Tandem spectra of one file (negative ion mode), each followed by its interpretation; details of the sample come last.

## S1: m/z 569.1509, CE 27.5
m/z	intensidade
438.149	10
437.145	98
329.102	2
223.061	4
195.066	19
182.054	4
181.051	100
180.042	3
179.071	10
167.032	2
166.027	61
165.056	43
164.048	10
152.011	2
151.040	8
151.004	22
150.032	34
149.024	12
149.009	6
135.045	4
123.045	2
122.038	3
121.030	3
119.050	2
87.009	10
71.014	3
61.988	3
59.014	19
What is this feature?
Likely formula C25H30O15 ([M-H]-, ion C25H29O15-). (p = 0.85).
Assigned peaks: 59.014 C2H3O2- | 87.009 C3H3O3- | 149.009 C4H5O6- | 149.024 C8H5O3- | 150.032 C8H6O3-• | 151.040 C8H7O3- | 164.048 C9H8O3-• | 165.056 C9H9O3- | 166.027 C8H6O4-• | 179.071 C10H11O3- | 181.051 C9H9O4- | 195.066 C10H11O4-

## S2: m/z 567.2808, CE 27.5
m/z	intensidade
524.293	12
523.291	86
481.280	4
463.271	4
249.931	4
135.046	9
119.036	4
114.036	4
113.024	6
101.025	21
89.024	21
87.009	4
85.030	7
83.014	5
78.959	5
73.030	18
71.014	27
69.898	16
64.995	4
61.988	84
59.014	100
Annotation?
The ion is C29H43O11-.

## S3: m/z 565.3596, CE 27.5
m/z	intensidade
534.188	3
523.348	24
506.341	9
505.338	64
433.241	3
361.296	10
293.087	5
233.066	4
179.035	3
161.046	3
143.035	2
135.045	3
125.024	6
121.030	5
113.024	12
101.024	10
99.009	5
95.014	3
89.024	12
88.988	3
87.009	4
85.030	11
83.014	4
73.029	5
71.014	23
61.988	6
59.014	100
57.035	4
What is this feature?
Small ions: 125.024 C6H5O3-, 121.030 C7H5O2-, 113.024 C5H5O3-, 101.024 C4H5O3-, 99.009 C4H3O3-, 89.024 C3H5O3-, 85.030 C4H5O2-, 73.029 C3H5O2-, 71.014 C3H3O2-, 59.014 C2H3O2-. No formula scored well. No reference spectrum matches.

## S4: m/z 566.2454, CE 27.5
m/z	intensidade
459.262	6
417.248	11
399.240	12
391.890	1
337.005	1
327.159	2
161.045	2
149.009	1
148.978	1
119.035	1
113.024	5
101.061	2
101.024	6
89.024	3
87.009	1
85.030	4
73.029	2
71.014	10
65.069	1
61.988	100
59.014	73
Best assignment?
Tentative composition C24H40NO14-. (p = 0.51).
Assigned peaks: 59.014 C2H3O2- | 71.014 C3H3O2- | 101.024 C4H5O3- | 113.024 C5H5O3- | 399.240 C21H35O7- | 459.262 C23H39O9-

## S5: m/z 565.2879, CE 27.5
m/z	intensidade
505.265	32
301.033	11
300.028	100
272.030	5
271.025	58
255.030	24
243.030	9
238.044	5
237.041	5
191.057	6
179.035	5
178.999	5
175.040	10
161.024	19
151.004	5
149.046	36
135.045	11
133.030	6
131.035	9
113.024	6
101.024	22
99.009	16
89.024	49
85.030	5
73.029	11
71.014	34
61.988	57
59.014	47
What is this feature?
Tentative composition C26H45O13-. (p = 0.86).
Assigned peaks: 59.014 C2H3O2- | 71.014 C3H3O2- | 73.029 C3H5O2- | 85.030 C4H5O2- | 89.024 C3H5O3- | 99.009 C4H3O3- | 101.024 C4H5O3- | 113.024 C5H5O3- | 131.035 C5H7O4- | 133.030 C8H5O2- | 135.045 C8H7O2- | 149.046 C5H9O5- | 161.024 C9H5O3- | 175.040 C10H7O3- | 179.035 C9H7O4- | 191.057 C7H11O6- | 237.041 C11H9O6- | 243.030 C13H7O5-

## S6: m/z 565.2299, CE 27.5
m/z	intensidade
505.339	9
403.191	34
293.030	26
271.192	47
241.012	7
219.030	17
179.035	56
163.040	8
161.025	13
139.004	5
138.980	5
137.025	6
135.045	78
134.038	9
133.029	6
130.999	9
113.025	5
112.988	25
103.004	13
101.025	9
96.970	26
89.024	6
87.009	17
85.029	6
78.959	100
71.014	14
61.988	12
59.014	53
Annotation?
Small ions: 103.004 C3H3O4-, 101.025 C4H5O3-, 89.024 C3H5O3-, 87.009 C3H3O3-, 85.029 C4H5O2-, 71.014 C3H3O2-, 59.014 C2H3O2-. No formula scored well. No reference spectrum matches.

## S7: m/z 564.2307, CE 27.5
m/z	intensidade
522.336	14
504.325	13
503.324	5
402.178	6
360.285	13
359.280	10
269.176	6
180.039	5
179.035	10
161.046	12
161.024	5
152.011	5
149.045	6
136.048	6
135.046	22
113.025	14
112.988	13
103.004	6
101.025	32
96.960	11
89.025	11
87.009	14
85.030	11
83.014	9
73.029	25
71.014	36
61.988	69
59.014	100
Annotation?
Candidate ion formulas, none certain: C24H38NO14- 0.82. Assuming C24H38NO14-: peaks explained: 402.178 C18H28NO9-, 269.176 C15H25O4-, 179.035 C9H7O4-, 161.046 C6H9O5-, 161.024 C9H5O3-, 149.045 C5H9O5-, 135.046 C8H7O2-, 113.025 C5H5O3-, 112.988 C4HO4-, 103.004 C3H3O4-, 101.025 C4H5O3-, 89.025 C3H5O3-, 87.009 C3H3O3-, 85.030 C4H5O2-, 83.014 C4H3O2-, 73.029 C3H5O2-, 71.014 C3H3O2-, 59.014 C2H3O2-. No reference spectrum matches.

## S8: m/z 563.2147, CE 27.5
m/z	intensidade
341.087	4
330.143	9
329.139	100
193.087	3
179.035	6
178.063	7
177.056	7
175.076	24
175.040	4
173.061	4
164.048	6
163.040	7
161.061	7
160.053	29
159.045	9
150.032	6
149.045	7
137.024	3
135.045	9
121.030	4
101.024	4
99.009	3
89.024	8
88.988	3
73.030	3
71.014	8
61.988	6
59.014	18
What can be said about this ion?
Likely formula C28H36O12 ([M-H]-, ion C28H35O12-).

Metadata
Organism listed for the study: Pterocarpus macrocarpus
MS platform: Q Exactive
Dataset: Reference metabolome of Pterocarpus macrocarpus, several tissues, redundant spectra removed
